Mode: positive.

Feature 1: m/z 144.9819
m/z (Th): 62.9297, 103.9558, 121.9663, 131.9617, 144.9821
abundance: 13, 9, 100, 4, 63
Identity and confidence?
Likely inorganic or metal-containing ion. Confidence 0.80. Retention time: 0.4 min. Energy setting: 30.

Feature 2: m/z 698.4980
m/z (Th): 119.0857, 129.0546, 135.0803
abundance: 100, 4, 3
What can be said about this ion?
Candidate ion formulas, none certain: C42H68NO7+, score 0.89. If right, neutral C42H67NO7, [M+H]+. If C42H68NO7+: main product ions: 129.0546 C6H9O3+, 119.0857 C9H11+. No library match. Retention time: 0.4 min. Energy setting: 30.

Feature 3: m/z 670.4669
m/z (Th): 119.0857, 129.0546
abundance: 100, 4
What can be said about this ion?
Tentative composition C40H64NO7+. Confidence 0.77. Retention time: 0.4 min. Energy setting: 30.
Peaks:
119.0857 C9H11+

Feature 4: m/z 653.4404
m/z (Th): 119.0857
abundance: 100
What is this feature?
Tentative composition C40H61O7+. This ion alone may not settle the call. Confidence 0.75. Retention time: 0.4 min. Energy setting: 30.
Peaks:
119.0857 C9H11+

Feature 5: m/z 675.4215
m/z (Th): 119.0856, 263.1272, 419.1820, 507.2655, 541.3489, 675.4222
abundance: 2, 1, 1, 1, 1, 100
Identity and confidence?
Tentative composition C40H60NaO7+. This ion alone may not settle the call. Confidence 0.75. Retention time: 0.5 min. Energy setting: 30.
Peaks:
675.4222 C40H60NaO7+ (precursor)
541.3489 C31H50NaO6+
419.1820 C24H28NaO5+
263.1272 C15H19O4+
119.0856 C9H11+

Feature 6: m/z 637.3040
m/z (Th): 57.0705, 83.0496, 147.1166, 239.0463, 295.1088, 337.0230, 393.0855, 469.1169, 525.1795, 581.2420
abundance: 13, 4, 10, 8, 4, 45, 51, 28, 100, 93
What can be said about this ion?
[M+H]+ of C33H50O8P2; best candidate, uncertain: CC(C)(C)c1ccc(OP2(=O)OCC3(CO2)COP(=O)(Oc2ccc(C(C)(C)C)cc2C(C)(C)C)OC3)c(C(C)(C)C)c1. Class: Organic phosphoric acids and derivatives. Confidence 0.65. Retention time: 0.5 min. Energy setting: 30.
Peaks:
581.2420 C29H43O8P2+ (C4H8 lost)
525.1795 C25H35O8P2+
469.1169 C21H27O8P2+
393.0855 C15H23O8P2+
337.0230 C11H15O8P2+
295.1088 C15H20O4P+
239.0463 C11H12O4P+
147.1166 C11H15+
83.0496 C5H7O+
57.0705 C4H9+
Ranked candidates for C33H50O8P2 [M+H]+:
CC(C)(C)c1ccc(OP2(=O)OCC3(CO2)COP(=O)(Oc2ccc(C(C)(C)C)cc2C(C)(C)C)OC3)c(C(C)(C)C)c1, p=0.65
other, p=0.35

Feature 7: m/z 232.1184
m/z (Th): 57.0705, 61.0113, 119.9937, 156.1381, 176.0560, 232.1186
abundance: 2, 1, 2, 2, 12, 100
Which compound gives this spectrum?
Tentative composition C11H22NS2+. Confidence 0.73. Retention time: 0.5 min. Energy setting: 30.
Peaks:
232.1186 C11H22NS2+ (precursor)
176.0560 C7H14NS2+ (C4H8 lost)
119.9937 C3H6NS2+
61.0113 C2H5S+
57.0705 C4H9+

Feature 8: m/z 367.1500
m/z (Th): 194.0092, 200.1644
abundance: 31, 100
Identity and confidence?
Tentative composition C18H27N2O2S2+. Class: Benzothiazoles. Confidence 0.59. Retention time: 0.5 min. Energy setting: 30.
Peaks:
200.1644 C11H22NO2+
194.0092 C9H8NS2+
Ranked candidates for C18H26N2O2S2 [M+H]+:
CC(C)CN(CC(C)C)C(=O)OCCSc1nc2ccccc2s1 (in silico), p=0.06
CCCCN(CCCC)C(=O)OCCSc1nc2ccccc2s1 (in silico), p=0.04
other, p=0.90

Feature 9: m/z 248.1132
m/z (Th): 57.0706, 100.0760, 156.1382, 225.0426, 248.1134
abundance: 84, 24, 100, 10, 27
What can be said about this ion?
Small ions: 100.0760 C5H10NO+. Formula: undetermined. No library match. Retention time: 0.5 min. Energy setting: 30.

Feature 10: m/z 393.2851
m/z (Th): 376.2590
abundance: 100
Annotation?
Tentative composition C21H37N4O3+. Confidence 0.69. Retention time: 0.5 min. Energy setting: 30.
Peaks:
376.2590 C21H34N3O3+ (NH3 lost)
Ranked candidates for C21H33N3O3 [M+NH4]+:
CC(C)(C)C(=O)Nc1cc(NC(=O)C(C)(C)C)cc(NC(=O)C(C)(C)C)c1, p=0.41
CC(C)(C)C(=O)Nc1ccc(NC(=O)C(C)(C)C)c(NC(=O)C(C)(C)C)c1, p=0.04
other, p=0.55

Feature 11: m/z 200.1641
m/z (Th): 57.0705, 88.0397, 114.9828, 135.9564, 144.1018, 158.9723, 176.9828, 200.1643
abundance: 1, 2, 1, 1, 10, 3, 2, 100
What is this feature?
Losses from the precursor: C4H8 to 144.1018. Small ions: 144.1018 C7H14NO2+, 88.0397 C3H6NO2+. Formula: undetermined. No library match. Retention time: 0.5 min. Energy setting: 30.

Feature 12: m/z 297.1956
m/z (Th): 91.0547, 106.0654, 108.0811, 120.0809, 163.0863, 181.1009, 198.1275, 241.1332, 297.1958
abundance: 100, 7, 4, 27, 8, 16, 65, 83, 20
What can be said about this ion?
[M+H]+ of C19H24N2O, probably 1,1-dibenzyl-3-tert-butylurea, CC(C)(C)NC(=O)N(Cc1ccccc1)Cc1ccccc1. Class: Benzene and substituted derivatives. Confidence 0.78. Retention time: 0.5 min. Energy setting: 30.
Peaks:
297.1958 C19H25N2O+ (precursor)
241.1332 C15H17N2O+ (C4H8 lost)
198.1275 C14H16N+ (C5H9NO lost)
181.1009 C14H13+
163.0863 C9H11N2O+
120.0809 C8H10N+
106.0654 C7H8N+
91.0547 C7H7+ benzyl/tropylium
Ranked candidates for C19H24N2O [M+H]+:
1,1-dibenzyl-3-tert-butylurea, CC(C)(C)NC(=O)N(Cc1ccccc1)Cc1ccccc1, p=0.78
other, p=0.22

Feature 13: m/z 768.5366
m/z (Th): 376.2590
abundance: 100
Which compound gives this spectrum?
Tentative composition C42H70N7O6+. This ion alone may not settle the call. Confidence 0.79. Retention time: 0.5 min. Energy setting: 30.
Peaks:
376.2590 C21H34N3O3+

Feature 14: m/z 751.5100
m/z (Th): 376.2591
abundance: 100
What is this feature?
Tentative composition C42H67N6O6+. Class: Benzene and substituted derivatives. Confidence 0.81. Retention time: 0.5 min. Energy setting: 30.
Peaks:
376.2591 C21H34N3O3+

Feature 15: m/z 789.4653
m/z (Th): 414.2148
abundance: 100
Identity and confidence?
Tentative composition C42H66KN6O6+. This ion alone may not settle the call. Confidence 0.79. Retention time: 0.5 min. Energy setting: 30.

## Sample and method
Organism or sample type: Mus musculus
Acquired on: Thermo Q Exactive HF-X Orbitrap
Study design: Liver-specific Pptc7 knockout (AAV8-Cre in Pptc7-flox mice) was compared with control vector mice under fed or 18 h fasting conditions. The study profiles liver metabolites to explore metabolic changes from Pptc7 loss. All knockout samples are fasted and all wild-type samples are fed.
Extract: acetonitrile/methanol/water 4/4/2
Material: Liver
Method: HILIC positive mode
Treatment: fed (control)
Genotype: wild type
Title: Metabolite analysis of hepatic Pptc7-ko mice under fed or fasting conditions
